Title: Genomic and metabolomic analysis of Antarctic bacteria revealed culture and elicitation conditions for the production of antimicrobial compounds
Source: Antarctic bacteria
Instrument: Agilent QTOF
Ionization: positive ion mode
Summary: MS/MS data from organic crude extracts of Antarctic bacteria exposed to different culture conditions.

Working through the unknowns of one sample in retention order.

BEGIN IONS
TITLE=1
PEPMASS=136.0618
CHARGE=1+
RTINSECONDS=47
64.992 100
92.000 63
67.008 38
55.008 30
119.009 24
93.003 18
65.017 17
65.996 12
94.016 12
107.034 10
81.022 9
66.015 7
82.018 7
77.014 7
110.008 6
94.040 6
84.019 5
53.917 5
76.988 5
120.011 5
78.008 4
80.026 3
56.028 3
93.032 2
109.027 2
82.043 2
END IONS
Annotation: Best ion formula, uncertain: C5H6N5+. Some main peaks are unassigned, so the spectrum may be mixed.

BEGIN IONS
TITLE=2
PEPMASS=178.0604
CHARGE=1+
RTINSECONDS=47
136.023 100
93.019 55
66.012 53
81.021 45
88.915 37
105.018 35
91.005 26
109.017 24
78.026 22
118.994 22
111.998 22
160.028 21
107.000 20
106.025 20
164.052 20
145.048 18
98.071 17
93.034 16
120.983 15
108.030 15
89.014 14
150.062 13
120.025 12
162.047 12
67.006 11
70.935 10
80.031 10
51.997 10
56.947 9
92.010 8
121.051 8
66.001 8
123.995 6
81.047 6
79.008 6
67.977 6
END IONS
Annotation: Best ion formula, uncertain: C8H8N3O2+. A better scan would help confirm this. Some main peaks are unassigned, so the spectrum may be mixed.

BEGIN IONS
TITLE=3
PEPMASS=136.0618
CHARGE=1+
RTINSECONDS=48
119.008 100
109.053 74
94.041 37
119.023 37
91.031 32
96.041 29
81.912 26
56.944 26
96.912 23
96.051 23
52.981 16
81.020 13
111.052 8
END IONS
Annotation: Best ion formula, uncertain: C5H6N5+. A better scan would help confirm this.

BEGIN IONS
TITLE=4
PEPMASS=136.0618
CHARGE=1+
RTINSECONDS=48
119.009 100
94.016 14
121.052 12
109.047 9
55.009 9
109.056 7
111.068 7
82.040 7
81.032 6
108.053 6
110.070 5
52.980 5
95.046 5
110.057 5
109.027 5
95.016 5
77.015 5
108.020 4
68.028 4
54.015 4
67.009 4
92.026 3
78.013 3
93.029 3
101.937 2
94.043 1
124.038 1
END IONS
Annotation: Best ion formula, uncertain: C5H6N5+. A better scan would help confirm this. Some main peaks are unassigned, so the spectrum may be mixed.

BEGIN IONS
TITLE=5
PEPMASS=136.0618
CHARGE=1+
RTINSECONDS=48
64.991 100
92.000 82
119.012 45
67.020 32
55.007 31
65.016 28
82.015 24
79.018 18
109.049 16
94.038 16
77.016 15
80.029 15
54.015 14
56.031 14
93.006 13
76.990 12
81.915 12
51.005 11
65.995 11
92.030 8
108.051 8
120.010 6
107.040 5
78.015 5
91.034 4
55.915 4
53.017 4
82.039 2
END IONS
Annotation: Best ion formula, uncertain: C5H6N5+. Some main peaks are unassigned, so the spectrum may be mixed.

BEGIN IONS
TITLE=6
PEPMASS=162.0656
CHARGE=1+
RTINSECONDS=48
120.030 100
144.029 12
121.033 10
94.040 4 C4H4N3+ (loss of C4H4O)
135.015 4
91.030 3
65.016 3
78.014 3
149.040 3
61.007 2
145.030 2
95.036 2
135.043 2
91.008 2
53.016 2
138.008 2
133.049 2
80.026 2
94.932 2
146.067 2
60.062 2
147.053 1
147.070 1
102.010 1
78.997 1
117.044 1
60.990 1
122.032 1
69.011 1
55.037 1
END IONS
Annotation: Ion C8H8N3O+, likely [M+H]+ of C8H7N3O; structure open. A better scan would help confirm this.
Ranked candidates for C8H7N3O [M+H]+: 4-Acetylimidazo[4,5-c]pyridine, CC(=O)c1nccc2nc[nH]c12, p=12%; 1-(7H-pyrrolo[2,3-d]pyrimidin-2-yl)ethanone, CC(=O)c1ncc2cc[nH]c2n1, p=5%; something else, p=83%

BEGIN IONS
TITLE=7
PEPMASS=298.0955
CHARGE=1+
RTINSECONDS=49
136.036 100
137.038 19
298.097 14 precursor
163.016 9 C4H7N2O3S+ (loss of C7H9N3)
125.013 8
175.054 7 C6H11N2O2S+ (loss of C5H5N3O)
70.042 6
256.967 5
132.057 5
232.012 3
145.016 3
283.011 3
75.021 3
195.983 3
282.947 3
136.150 3
146.011 3
97.008 2
262.071 2
223.971 2
284.065 1
232.036 1
179.103 1
END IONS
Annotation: [M+H]+ of C11H15N5O3S, probably 5'-methylthioadenosine, CSCC1OC(n2cnc3c(N)ncnc32)C(O)C1O. Likely class: 5'-deoxyribonucleosides. A better scan would help confirm this.
Ranked candidates for C11H15N5O3S [M+H]+: 5'-methylthioadenosine, CSCC1OC(n2cnc3c(N)ncnc32)C(O)C1O, p=87%; something else, p=13%

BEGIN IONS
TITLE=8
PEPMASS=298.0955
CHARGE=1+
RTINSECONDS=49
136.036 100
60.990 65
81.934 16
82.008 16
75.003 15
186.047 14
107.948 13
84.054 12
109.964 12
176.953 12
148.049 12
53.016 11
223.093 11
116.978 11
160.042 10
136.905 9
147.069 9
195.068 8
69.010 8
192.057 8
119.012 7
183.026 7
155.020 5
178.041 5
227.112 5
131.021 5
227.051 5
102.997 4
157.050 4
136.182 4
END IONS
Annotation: Ion formula C11H16N5O3S+; adduct and structure open. A better scan would help confirm this. Some main peaks are unassigned, so the spectrum may be mixed.
